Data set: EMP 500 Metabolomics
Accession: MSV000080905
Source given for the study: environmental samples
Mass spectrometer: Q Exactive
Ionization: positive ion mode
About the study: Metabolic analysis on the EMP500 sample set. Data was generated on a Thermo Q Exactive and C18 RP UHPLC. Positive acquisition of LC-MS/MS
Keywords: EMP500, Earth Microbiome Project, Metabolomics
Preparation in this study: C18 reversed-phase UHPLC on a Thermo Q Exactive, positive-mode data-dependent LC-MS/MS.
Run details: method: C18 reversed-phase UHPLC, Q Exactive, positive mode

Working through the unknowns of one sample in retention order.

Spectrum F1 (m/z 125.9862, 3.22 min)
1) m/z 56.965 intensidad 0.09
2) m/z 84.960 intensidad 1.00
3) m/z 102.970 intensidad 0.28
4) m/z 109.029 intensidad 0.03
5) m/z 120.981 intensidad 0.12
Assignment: Reads as calcium adduct ion (CaC3H4NO2+). Confidence 0.65.

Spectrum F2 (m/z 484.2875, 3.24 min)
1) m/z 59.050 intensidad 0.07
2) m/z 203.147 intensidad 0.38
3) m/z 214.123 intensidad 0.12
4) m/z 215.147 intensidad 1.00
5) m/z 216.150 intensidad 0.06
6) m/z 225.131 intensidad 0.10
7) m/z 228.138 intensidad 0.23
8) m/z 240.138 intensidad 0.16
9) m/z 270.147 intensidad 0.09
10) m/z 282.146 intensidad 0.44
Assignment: Tentative composition C25H42NO8+. A better scan would help confirm this. Much of the strong signal is not assigned to this ion.

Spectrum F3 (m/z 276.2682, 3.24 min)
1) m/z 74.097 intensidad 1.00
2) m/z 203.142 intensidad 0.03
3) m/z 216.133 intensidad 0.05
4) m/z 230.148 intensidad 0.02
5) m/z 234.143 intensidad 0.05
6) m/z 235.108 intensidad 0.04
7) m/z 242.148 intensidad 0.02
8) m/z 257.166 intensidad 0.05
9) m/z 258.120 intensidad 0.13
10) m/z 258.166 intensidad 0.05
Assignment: Fragments with one fitting formula: 74.097 C4H12N+. Candidate ion formulas, none certain: C19H34N+ (33% of fragment height).

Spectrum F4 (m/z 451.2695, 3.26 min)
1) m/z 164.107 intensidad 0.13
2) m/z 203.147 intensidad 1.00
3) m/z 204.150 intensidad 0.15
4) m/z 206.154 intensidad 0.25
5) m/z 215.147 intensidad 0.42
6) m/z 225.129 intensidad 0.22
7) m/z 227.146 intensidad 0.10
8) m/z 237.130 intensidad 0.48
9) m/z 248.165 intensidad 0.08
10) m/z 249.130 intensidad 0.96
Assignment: Tentative composition C25H39O7+. A better scan would help confirm this. Much of the strong signal is not assigned to this ion.

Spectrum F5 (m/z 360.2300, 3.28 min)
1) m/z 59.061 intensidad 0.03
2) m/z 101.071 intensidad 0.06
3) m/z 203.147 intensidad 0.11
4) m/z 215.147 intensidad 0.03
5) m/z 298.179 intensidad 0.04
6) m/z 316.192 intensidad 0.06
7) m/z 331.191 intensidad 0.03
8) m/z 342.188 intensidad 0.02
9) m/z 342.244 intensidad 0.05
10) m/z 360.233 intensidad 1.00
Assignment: Fragments with one fitting formula: 101.071 C4H9N2O+, 59.061 C2H7N2+.

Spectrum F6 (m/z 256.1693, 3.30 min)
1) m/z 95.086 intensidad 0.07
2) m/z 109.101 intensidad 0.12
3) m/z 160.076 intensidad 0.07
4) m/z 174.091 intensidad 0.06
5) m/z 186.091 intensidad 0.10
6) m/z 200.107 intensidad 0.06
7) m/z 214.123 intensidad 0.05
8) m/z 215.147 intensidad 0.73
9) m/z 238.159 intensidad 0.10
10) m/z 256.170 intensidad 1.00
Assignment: Ion formula C17H22NO+; adduct and structure open.

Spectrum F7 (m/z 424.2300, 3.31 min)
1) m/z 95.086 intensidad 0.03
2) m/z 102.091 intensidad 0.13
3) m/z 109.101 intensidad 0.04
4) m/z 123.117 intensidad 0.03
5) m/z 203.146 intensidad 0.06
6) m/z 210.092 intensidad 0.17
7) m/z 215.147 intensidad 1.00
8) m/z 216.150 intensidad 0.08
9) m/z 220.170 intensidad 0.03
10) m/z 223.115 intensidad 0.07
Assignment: Candidate ion formulas, none certain: C26H34NO2S+ (92% of fragment height).

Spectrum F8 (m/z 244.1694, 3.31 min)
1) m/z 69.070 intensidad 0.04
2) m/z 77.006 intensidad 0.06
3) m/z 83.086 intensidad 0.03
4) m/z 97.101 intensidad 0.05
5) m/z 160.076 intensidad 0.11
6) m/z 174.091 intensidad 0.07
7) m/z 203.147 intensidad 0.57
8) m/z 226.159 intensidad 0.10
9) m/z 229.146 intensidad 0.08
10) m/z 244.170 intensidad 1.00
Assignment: Ion formula C16H22NO+; adduct and structure open.
